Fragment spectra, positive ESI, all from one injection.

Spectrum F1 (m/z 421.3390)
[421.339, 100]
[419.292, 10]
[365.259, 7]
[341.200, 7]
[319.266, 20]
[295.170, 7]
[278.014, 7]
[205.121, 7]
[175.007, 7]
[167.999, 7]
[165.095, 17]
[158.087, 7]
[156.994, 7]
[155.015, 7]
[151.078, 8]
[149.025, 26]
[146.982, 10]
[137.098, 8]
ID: Small ions: 137.098 C9H13O+. Observed at 13.9 min.

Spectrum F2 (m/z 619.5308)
[619.532, 100] = precursor
[617.958, 2]
[617.517, 21]
[617.415, 3]
[611.663, 2]
[561.384, 2]
[515.550, 2]
[342.108, 2]
[327.398, 2]
[325.260, 2]
[324.261, 9]
[323.257, 52]
[322.244, 5]
[321.240, 19]
[319.259, 3] = C19H36NaO2+
[261.896, 2]
[121.069, 2]
[99.082, 2] = C6H11O+
ID: Tentative composition C37H72NaO5+. (p = 0.57). Observed at 15.8 min.

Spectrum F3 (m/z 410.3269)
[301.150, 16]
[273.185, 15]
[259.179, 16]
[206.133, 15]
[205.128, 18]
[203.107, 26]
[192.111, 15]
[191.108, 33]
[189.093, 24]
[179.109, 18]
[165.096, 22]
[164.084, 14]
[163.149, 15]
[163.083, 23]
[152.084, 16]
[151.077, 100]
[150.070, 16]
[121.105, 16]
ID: Small ions: 163.149 C12H19+. Observed at 13.6 min.

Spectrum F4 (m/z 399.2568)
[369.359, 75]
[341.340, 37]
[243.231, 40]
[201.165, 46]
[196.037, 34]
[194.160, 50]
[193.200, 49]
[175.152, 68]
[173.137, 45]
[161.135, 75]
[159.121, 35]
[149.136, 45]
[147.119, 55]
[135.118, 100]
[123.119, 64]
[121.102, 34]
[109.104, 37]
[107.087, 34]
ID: Tentative composition C19H35N4O5+. The call may need more than this one scan. Observed at 14.6 min.

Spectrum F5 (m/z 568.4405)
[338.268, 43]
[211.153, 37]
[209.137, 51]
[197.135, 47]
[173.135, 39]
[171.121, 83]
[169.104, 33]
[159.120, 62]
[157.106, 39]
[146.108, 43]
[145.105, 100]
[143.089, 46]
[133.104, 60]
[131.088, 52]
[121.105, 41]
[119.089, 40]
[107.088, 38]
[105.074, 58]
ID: Ranked ion formulas (unconfirmed): C33H62NO4S+ (91% of fragment height). Observed at 13.4 min.

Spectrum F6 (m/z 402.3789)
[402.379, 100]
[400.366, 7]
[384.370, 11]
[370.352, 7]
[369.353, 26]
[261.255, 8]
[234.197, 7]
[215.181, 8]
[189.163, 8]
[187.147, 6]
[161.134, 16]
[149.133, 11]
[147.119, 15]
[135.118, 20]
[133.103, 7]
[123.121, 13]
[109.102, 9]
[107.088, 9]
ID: Neutral losses: H2O to 384.370, CH4O to 370.352. Small ions: 149.133 C11H17+, 135.118 C10H15+, 109.102 C8H13+. Observed at 14.6 min.

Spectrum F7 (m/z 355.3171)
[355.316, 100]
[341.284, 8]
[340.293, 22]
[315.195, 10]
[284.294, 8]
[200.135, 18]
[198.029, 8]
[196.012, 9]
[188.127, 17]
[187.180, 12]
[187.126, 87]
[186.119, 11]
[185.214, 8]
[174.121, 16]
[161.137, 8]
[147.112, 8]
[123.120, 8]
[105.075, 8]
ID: Small ions: 147.112 C6H15N2O2+. Observed at 14.3 min.

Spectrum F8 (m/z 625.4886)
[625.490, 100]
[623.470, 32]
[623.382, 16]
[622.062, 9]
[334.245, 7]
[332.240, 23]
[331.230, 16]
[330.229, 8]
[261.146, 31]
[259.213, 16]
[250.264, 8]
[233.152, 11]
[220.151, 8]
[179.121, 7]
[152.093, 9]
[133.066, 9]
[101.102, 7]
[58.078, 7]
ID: Unknown. Observed at 14.7 min.

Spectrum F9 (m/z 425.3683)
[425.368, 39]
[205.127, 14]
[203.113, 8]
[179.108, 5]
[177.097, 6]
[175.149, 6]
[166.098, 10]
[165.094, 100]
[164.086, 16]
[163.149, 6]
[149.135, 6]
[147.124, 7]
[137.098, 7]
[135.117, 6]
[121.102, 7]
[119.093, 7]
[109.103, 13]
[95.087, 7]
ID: Small ions: 163.149 C12H19+, 147.124 C5H15N4O+, 121.102 C9H13+, 95.087 C7H11+. Observed at 13.8 min.

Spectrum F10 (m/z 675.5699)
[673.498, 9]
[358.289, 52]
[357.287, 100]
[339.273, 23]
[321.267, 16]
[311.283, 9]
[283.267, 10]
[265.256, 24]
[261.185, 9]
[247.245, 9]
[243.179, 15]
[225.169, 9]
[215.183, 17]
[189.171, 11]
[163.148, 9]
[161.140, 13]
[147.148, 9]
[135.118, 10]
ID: Small ions: 161.140 C6H17N4O+, 147.148 C7H19N2O+, 135.118 C10H15+. Observed at 14.2 min.

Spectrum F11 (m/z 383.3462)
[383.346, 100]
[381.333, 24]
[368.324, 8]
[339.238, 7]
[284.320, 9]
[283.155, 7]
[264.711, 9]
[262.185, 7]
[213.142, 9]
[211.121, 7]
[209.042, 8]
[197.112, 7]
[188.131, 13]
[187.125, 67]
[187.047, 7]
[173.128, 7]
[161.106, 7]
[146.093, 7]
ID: Tentative composition C26H43N2+. This scan alone may not settle the call. Observed at 15.0 min.

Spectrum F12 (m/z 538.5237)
[536.334, 3]
[535.332, 7]
[521.515, 5]
[520.520, 7]
[285.312, 3]
[283.283, 4]
[282.281, 30] = C18H36NO+
[265.272, 28]
[264.271, 100] = C18H34N+
[257.263, 4]
[256.264, 5] = C16H34NO+
[252.270, 12] = C17H34N+
[239.236, 3]
[237.240, 6]
[236.238, 7] = C16H30N+
[165.106, 3]
[123.116, 5] = C9H15+
[109.104, 6]
ID: Likely the lipid Cer 34:1;O2 (C34H67NO3, [M+H]+). (p = 0.73). Observed at 15.5 min.

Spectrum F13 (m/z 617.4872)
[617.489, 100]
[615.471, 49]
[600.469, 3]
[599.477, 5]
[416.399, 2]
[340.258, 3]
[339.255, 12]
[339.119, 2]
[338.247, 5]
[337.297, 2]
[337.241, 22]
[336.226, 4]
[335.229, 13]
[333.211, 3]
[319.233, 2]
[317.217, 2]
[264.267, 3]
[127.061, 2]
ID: Ranked ion formulas (unconfirmed): C37H65N2O5+ (91% of fragment height). Observed at 13.2 min.

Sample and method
Organism or sample type: Homo sapiens
Acquired on: maXis
Study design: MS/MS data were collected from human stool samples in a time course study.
Method: maXis instrument, MS/MS
Material: stool
Dataset: Human Stool Study from Human Stool
Tags: Human, Time Course, Stool
Accession: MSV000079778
